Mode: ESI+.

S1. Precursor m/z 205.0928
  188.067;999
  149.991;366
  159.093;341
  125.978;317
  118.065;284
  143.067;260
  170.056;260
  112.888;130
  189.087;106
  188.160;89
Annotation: Ion formula probably C6H13N4O4+. Observed at 48 s.

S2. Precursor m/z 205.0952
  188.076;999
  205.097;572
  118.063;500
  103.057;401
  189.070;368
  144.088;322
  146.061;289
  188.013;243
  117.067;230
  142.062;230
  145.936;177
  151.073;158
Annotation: C11H13N2O2+; most likely C11H12N2O2 as [M+H]+. No structure assigned. Much of the strong signal is not assigned to this ion. Observed at 83 s.

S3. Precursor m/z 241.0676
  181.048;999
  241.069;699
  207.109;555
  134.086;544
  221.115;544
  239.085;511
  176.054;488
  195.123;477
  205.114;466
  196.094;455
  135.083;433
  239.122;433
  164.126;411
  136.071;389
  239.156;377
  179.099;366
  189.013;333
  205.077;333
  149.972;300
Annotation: Ion formula probably C9H14NaO6+. This scan alone may not settle the call. Much of the strong signal is not assigned to this ion. Observed at 214 s.

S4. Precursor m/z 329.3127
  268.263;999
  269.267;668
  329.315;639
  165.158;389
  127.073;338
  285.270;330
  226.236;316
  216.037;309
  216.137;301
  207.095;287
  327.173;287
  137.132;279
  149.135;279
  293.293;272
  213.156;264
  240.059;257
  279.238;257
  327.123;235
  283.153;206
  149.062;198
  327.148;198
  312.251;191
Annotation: Ion formula probably C19H41N2O2+. This scan alone may not settle the call. Much of the strong signal is not assigned to this ion. Observed at 340 s.

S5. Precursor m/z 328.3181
  310.310;999 C20H40NO+
  311.313;246
  292.293;243
  285.276;184 C18H37O2+
  199.051;106
  310.153;102
  119.088;100
  142.176;100
  286.272;95 C17H36NO2+
  181.126;93
  151.147;87 C11H19+
  280.292;85
  125.135;82
  299.057;80
  311.187;80
  278.925;72
  288.689;72
  295.167;72
  153.017;68
  312.326;66
  145.835;64
  239.227;63
Annotation: Ion formula probably C20H42NO2+. Observed at 382 s.
Structure candidates for C20H41NO2 [M+H]+, most likely first: N,N-Dimethylsphingosine, CCCCCCCCCCCCCC=CC(O)C(CO)N(C)C (0.14); none of these (0.86)

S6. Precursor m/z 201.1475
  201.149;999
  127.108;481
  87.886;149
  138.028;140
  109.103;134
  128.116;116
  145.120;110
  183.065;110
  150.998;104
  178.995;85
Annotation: Ion formula probably C11H21O3+. This scan alone may not settle the call. Observed at 446 s.

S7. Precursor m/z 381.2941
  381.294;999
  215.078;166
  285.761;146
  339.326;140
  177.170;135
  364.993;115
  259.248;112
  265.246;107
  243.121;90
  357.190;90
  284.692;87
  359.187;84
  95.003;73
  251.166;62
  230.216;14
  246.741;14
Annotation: Ion formula probably C21H42NaO4+. This ion alone may not settle the call. Observed at 496 s.

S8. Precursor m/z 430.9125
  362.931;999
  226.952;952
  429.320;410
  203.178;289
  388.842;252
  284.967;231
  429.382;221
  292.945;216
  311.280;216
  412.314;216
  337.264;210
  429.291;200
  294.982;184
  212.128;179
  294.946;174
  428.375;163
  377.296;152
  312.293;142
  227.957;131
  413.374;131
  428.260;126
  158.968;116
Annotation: Likely inorganic or metal-containing ion. This scan alone may not settle the call. Observed at 550 s.

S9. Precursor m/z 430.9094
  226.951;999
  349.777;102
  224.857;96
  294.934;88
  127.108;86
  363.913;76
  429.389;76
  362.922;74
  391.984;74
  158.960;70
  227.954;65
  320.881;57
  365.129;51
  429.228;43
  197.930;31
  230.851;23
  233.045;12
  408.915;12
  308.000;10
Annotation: Likely inorganic or metal-containing ion. Observed at 577 s.

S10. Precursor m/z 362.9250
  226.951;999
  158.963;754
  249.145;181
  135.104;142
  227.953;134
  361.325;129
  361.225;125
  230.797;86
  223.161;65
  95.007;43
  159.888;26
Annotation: Likely inorganic or metal-containing ion. Observed at 596 s.

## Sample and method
Organism: Homo sapiens
Acquired on: maXis
Sample: clinical group: healthy; extract: ethanol-water (1:1); material: skin swab; method: electrospray ionization (positive), C18 reverse phase, maXis Impact
Title: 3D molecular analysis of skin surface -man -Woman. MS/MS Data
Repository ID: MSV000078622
